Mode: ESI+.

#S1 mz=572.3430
473.275 100 C25H37N4O5+ (loss of C5H9NO)
169.133 37 C9H17N2O+
376.220 29
474.277 29
197.128 27 C10H17N2O2+
279.169 20
217.132 18 C13H17N2O+
245.127 17 C14H17N2O2+
572.345 14 C30H46N5O6+ (precursor)
377.226 13
ID: [M+H]+ of C30H45N5O6; a weak lead is CC(C)CC(NC(=O)C(Cc1ccccc1)NC(=O)C1CCCN1C(=O)C1CCCN1C(=O)C(N)C(C)C)C(=O)O or something close to it. Class: Polypeptides. RT 262 s.
Possible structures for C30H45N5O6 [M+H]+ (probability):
  CC(C)CC(NC(=O)C(Cc1ccccc1)NC(=O)C1CCCN1C(=O)C1CCCN1C(=O)C(N)C(C)C)C(=O)O (0.55)
  CCC(C)C(NC(=O)C(Cc1ccccc1)NC(=O)C1CCCN1C(=O)C1CCCN1C(=O)C(N)C(C)C)C(=O)O (in silico) (0.05)
  none of these (0.40)

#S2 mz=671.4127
473.275 100 C25H37N4O5+
474.278 28
376.223 21
245.127 9
217.132 8 C13H17N2O+
279.168 8 C15H23N2O3+
360.190 5
377.223 5
475.282 4
120.079 4
ID: [M+H]+ of C35H54N6O7; a weak lead is CC(C)CC(NC(=O)C(Cc1ccccc1)NC(=O)C1CCCN1C(=O)C1CCCN1C(=O)C(NC(=O)C(N)C(C)C)C(C)C)C(=O)O or something close to it. RT 272 s.
Possible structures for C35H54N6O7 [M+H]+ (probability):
  CC(C)CC(NC(=O)C(Cc1ccccc1)NC(=O)C1CCCN1C(=O)C1CCCN1C(=O)C(NC(=O)C(N)C(C)C)C(C)C)C(=O)O (0.58)
  CCC(C)C(NC(=O)C(Cc1ccccc1)NC(=O)C1CCCN1C(=O)C1CCCN1C(=O)C(NC(=O)C(N)C(C)C)C(C)C)C(=O)O (in silico) (0.05)
  none of these (0.37)

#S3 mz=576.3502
404.726 100
390.729 50
405.228 49
342.202 40
183.148 38 C10H19N2O+
86.096 35 C5H12N+
231.168 34 C11H23N2O3+
155.081 29 C7H11N2O2+
447.271 27
391.231 25
ID: Tentative composition C28H46N7O6+. This spectrum alone may not be enough to confirm it. RT 273 s.

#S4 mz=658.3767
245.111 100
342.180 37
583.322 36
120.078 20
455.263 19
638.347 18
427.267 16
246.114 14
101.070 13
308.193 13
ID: Fragments with one fitting formula: 101.070 C4H9N2O+. RT 297 s.

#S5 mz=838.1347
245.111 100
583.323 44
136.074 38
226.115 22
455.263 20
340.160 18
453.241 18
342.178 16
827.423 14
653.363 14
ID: No annotation. RT 299 s.

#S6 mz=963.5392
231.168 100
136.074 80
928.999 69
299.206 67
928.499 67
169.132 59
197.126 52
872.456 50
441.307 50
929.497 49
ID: Precursor loses H2O + NH3 to 928.499. RT 311 s.

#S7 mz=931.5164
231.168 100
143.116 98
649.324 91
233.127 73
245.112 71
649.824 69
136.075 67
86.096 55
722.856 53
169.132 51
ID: Fragments with one fitting formula: 86.096 C5H12N+. RT 319 s.

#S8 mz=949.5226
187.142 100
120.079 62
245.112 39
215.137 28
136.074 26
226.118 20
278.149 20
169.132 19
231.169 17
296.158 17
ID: Unknown. RT 320 s.

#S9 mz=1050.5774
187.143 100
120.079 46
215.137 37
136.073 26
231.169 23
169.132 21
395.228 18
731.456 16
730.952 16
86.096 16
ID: Fragments with one fitting formula: 86.096 C5H12N+. RT 321 s.

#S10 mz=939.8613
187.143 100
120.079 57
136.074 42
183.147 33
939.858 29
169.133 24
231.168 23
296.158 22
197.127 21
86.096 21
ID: Fragments with one fitting formula: 86.096 C5H12N+. RT 329 s.

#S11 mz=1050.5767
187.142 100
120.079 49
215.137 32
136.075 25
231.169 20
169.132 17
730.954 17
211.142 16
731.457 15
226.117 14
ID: Unassigned. RT 330 s.

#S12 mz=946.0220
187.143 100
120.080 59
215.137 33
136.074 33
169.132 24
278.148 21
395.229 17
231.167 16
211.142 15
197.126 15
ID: Unassigned. RT 331 s.

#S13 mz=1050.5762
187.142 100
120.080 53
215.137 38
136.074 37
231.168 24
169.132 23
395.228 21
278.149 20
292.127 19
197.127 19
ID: Not annotated. RT 332 s.

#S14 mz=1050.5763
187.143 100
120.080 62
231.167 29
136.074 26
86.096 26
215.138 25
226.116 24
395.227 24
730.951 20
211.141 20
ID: Fragments with one fitting formula: 86.096 C5H12N+. RT 341 s.

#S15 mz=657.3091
657.308 100 C30H50NaO14+ (precursor)
413.178 47
453.212 19 C23H33O9+
414.181 9
227.085 7
454.207 6
267.116 5
ID: Tentative composition C30H50NaO14+. RT 355 s.

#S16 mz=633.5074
633.506 100 C37H70NaO6+ (precursor)
439.377 14 C27H51O4+
631.479 11
411.346 10 C25H47O4+
461.361 9
383.314 8 C23H43O4+
405.303 6
211.207 5
ID: Likely formula C37H70O6 ([M+Na]+, ion C37H70NaO6+). RT 558 s.

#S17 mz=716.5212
575.504 100
576.508 42
577.515 31 C37H69O4+
184.072 27
578.515 9
306.276 6 C20H36NO+
337.275 6
263.239 6
439.371 5
339.286 4 C21H39O3+
ID: Composition C39H75NO8P+; not identified further. RT 579 s.

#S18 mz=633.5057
633.506 100 C37H70NaO6+ (precursor)
355.285 11
383.315 7 C23H43O4+
523.471 7 C33H63O4+
524.469 6
377.263 5 C21H38NaO4+
384.316 4
493.354 3
545.457 3 C35H61O4+ (loss of C2H9NaO2)
411.343 3
ID: Composition C37H70NaO6+; not identified further. Class: Glycerolipids. RT 626 s.

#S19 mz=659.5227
659.522 100 C39H72NaO6+ (precursor)
355.283 13 C21H39O4+
549.487 10 C35H65O4+
377.269 6 C23H37O4+
571.465 5
409.330 5 C25H45O4+
521.462 4
356.288 3
403.273 3 C23H40NaO4+
381.304 3
ID: Tentative composition C39H72NaO6+. RT 633 s.

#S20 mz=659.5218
659.522 100 C39H72NaO6+ (precursor)
355.286 10
549.487 8 C35H65O4+
571.465 5
409.330 5 C25H45O4+
377.269 5 C23H37O4+
431.308 4 C25H44NaO4+
356.287 3
550.491 3
572.472 3
ID: Composition C39H72NaO6+; not identified further. RT 643 s.

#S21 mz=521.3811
521.380 100 C29H54NaO6+ (precursor)
411.345 25 C25H47O4+
299.220 20 C17H31O4+
383.315 20 C23H43O4+
271.190 11 C15H27O4+
327.253 10 C19H35O4+
433.326 8
321.203 7 C17H30NaO4+
384.312 6
155.141 6 C10H19O+
ID: Tentative composition C29H54NaO6+. RT 646 s.

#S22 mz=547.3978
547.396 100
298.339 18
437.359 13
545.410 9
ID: Tentative composition C31H56NaO6+. This scan alone may not settle the call. RT 651 s.

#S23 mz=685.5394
685.538 100 C41H74NaO6+ (precursor)
575.502 9 C37H67O4+
383.313 8
407.317 7
405.295 7
384.327 5
408.323 4
597.478 4
429.294 4 C25H42NaO4+
547.471 4 C35H63O4+
ID: Tentative composition C41H74NaO6+. RT 655 s.

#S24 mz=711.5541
711.555 100 C43H76NaO6+ (precursor)
429.296 7
407.310 7
601.521 7 C41H70NaO+
411.353 6 C27H48NaO+
409.328 5
623.498 4
602.527 3
ID: Tentative composition C43H76NaO6+. RT 664 s.

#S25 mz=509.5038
254.246 100 C16H32NO+
282.278 93 C18H36NO+
271.275 19 C16H35N2O+
299.304 18 C18H39N2O+
255.250 17
253.265 16
283.281 15
310.308 14 C20H40NO+
281.297 14
226.218 9
ID: [M+H]+ of C32H64N2O2; a weak lead is N-[2-(tetradecanoylamino)ethyl]hexadecanamide, CCCCCCCCCCCCCCCC(=O)NCCNC(=O)CCCCCCCCCCCCC or something close to it. RT 669 s.
Possible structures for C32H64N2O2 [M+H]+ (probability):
  N-[2-(tetradecanoylamino)ethyl]hexadecanamide, CCCCCCCCCCCCCCCC(=O)NCCNC(=O)CCCCCCCCCCCCC (0.50)
  none of these (0.50)

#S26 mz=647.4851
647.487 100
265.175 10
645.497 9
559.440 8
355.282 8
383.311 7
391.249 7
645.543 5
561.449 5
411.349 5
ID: Tentative composition C37H68NaO7+. This scan alone may not settle the call. RT 674 s.

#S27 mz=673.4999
673.503 100 C39H70NaO7+ (precursor)
319.225 15
549.411 13
184.065 7
586.456 6
356.290 6
383.314 6
321.241 5 C20H33O3+
445.284 5 C25H42NaO5+
ID: Tentative composition C39H70NaO7+. RT 675 s.

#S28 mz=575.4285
575.428 100 C33H60NaO6+ (precursor)
437.362 12 C27H49O4+
271.187 8
299.218 6
459.338 6 C27H48NaO4+
573.487 5
409.334 5
293.165 4
ID: Tentative composition C33H60NaO6+. RT 676 s.

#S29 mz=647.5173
647.520 100 C38H72NaO6+ (precursor)
383.316 10 C23H43O4+
293.209 8
645.519 6
405.300 6
559.432 5 C33H60NaO5+ (loss of C5H12O)
355.284 5 C21H39O4+
453.394 4 C28H53O4+
ID: Tentative composition C38H72NaO6+. RT 680 s.

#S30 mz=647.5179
647.520 100 C40H71O6+ (precursor)
537.488 12 C34H65O4+
391.278 6 C24H39O4+
369.298 6 C22H41O4+
383.310 5 C23H43O4+
559.459 4
645.501 4
645.547 4
ID: Tentative composition C40H71O6+. This scan alone may not settle the call. RT 682 s.

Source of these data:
Source given for the study: food metagenome
MS platform: maXis
Method: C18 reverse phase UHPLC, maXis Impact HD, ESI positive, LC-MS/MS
Material: sweet Provolone cheese
Extract: ethanol-water (19:1)
Title: GFOP - Food - Italy - Italy plate1
Accession: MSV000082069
